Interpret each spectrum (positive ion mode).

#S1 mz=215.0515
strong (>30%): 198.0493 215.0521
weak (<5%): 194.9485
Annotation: Best ion formula, uncertain: C13H11OS+. This spectrum alone may not be enough to confirm it. Confidence 0.65. It comes off at 620 s.
Assigned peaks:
- 215.0521: C13H11OS+ (precursor)
- 198.0493: C13H10S+•
Ranked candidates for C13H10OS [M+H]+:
- 9H-thioxanthene 10-oxide, O=S1c2ccccc2Cc2ccccc21 10%
- 1-methyldibenzothiophene 5-oxide, Cc1cccc2c1-c1ccccc1S2=O 5%
- 2-methyldibenzothiophene 5-oxide, Cc1ccc2c(c1)-c1ccccc1S2=O 4%
- not listed 81%

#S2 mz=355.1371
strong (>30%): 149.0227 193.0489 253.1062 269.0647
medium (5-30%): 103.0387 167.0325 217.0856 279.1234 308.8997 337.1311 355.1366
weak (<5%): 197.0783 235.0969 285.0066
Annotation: Likely formula C17H22O8 ([M+H]+, ion C17H23O8+). Likely class: Benzene and substituted derivatives. Confidence 0.89. It comes off at 631 s.
Assigned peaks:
- 355.1366: C17H23O8+ (precursor)
- 269.0647: C12H13O7+ (loss of C5H10O)
- 253.1062: C13H17O5+
- 217.0856: C13H13O3+
- 193.0489: C10H9O4+
- 167.0325: C8H7O4+
- 149.0227: C8H5O3+
- 103.0387: C4H7O3+

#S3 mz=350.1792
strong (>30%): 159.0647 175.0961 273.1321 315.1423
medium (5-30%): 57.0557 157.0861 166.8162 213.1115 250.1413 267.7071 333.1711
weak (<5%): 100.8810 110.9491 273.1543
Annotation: Best ion formula, uncertain: C15H28NO8+. It comes off at 642 s.
Assigned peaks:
- 315.1423: C15H23O7+ (loss of H2O + NH3)
- 273.1321: C13H21O6+ (loss of C2H7NO2)
- 213.1115: C11H17O4+
- 175.0961: C8H15O4+
- 159.0647: C7H11O4+
- 157.0861: C8H13O3+

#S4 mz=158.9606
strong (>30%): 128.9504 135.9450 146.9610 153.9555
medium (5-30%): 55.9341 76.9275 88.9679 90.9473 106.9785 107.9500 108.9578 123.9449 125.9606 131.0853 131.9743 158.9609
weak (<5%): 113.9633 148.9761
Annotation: Likely inorganic or metal-containing ion. Confidence 0.80. It comes off at 643 s.

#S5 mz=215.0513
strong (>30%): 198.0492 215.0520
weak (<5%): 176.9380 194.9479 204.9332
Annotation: Ranked ion formulas (unconfirmed): C13H11OS+ (35% of fragment height). It comes off at 645 s.

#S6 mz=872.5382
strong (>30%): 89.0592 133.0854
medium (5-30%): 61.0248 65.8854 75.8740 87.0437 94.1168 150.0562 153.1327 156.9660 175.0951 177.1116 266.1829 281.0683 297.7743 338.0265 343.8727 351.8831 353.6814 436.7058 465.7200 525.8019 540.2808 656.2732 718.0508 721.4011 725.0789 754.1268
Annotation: By mass alone: 133.0854 C6H13O3+, 89.0592 C4H9O2+, 87.0437 C4H7O2+. Possible markers: 133.0854 (polyethylene glycol unit), 89.0592 (polyethylene glycol unit). It comes off at 651 s.

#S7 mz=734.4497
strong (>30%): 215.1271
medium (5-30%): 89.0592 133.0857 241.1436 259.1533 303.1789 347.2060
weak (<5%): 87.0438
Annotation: Likely formula C33H64O16 ([M+NH4]+, ion C33H68NO16+). Confidence 0.87. It comes off at 670 s.
Assigned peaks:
- 347.2060: C17H31O7+
- 303.1789: C15H27O6+
- 259.1533: C13H23O5+
- 241.1436: C13H21O4+
- 215.1271: C11H19O4+
- 133.0857: C6H13O3+
- 89.0592: C4H9O2+

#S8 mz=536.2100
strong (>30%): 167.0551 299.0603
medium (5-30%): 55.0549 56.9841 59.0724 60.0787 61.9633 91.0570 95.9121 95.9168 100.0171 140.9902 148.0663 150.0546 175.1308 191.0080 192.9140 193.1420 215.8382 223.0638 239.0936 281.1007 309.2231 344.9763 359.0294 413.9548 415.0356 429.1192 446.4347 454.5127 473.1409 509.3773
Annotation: Best ion formula, uncertain: C26H34NO11+. Confidence 0.65. It comes off at 677 s.
Assigned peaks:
- 299.0603: C9H15O11+
- 281.1007: C14H17O6+
- 239.0936: C15H13NO2+•
- 193.1420: C9H21O4+
- 167.0551: C5H11O6+
- 150.0546: C8H8NO2+
- 55.0549: C4H7+

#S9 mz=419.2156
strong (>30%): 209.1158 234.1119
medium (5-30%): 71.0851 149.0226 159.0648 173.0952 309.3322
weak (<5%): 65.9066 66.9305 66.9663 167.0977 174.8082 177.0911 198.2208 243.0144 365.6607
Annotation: Best ion formula, uncertain: C22H31N2O6+. Confidence 0.79. It comes off at 679 s.
Assigned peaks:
- 234.1119: C13H16NO3+
- 209.1158: C12H17O3+
- 177.0911: C11H13O2+
- 173.0952: C12H13O+
- 159.0648: C7H11O4+
- 149.0226: C8H5O3+
- 71.0851: C5H11+

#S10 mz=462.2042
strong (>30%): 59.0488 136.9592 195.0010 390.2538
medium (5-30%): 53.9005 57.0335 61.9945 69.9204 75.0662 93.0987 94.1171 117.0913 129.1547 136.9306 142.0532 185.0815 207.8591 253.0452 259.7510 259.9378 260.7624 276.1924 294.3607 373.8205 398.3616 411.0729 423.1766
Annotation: By mass alone: 59.0488 C3H7O+, 57.0335 C3H5O+. It comes off at 682 s.

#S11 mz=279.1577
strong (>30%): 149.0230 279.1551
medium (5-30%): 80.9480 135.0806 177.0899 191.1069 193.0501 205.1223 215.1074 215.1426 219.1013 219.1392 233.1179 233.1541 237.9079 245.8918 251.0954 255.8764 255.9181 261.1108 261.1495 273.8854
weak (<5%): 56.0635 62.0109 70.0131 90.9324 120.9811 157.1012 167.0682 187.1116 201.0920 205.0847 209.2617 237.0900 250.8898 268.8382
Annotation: Composition C16H23O4+; not identified further. It comes off at 684 s.

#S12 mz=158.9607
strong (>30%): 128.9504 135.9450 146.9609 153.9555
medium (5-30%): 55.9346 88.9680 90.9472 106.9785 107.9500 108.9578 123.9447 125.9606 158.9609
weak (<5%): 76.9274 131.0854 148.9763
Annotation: Likely inorganic or metal-containing ion. Confidence 0.80. It comes off at 686 s.

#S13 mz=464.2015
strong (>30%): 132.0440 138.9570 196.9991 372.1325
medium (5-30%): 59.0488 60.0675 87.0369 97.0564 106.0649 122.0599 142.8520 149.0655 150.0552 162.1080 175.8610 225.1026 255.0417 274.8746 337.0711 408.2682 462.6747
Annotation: By mass alone: 122.0599 C7H8NO+, 106.0649 C7H8N+, 59.0488 C3H7O+. Ranked ion formulas (unconfirmed): C20H35NO9P+ (64% of fragment height). It comes off at 699 s.

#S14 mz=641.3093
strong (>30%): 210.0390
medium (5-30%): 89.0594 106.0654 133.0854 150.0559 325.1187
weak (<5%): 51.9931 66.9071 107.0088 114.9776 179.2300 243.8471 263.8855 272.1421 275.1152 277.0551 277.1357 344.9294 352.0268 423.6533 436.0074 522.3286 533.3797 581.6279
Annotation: By mass alone: 133.0854 C6H13O3+, 89.0594 C4H9O2+. Possible markers: 133.0854 (polyethylene glycol unit). It comes off at 700 s.

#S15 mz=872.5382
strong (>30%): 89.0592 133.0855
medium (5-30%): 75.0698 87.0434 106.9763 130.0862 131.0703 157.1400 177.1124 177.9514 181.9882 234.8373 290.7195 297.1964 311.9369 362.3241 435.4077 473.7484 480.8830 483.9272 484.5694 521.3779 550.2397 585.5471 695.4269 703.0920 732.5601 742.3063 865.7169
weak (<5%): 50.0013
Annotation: By mass alone: 133.0855 C6H13O3+, 131.0703 C6H11O3+, 130.0862 C6H12NO2+, 89.0592 C4H9O2+, 87.0434 C4H7O2+. Possible markers: 133.0855 (polyethylene glycol unit), 89.0592 (polyethylene glycol unit). It comes off at 721 s.

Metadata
Acquired on: LTQ Orbitrap Elite
Study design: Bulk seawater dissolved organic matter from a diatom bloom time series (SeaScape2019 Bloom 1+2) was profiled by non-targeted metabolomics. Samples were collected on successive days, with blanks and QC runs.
Sample metadata: run type: blank
Study: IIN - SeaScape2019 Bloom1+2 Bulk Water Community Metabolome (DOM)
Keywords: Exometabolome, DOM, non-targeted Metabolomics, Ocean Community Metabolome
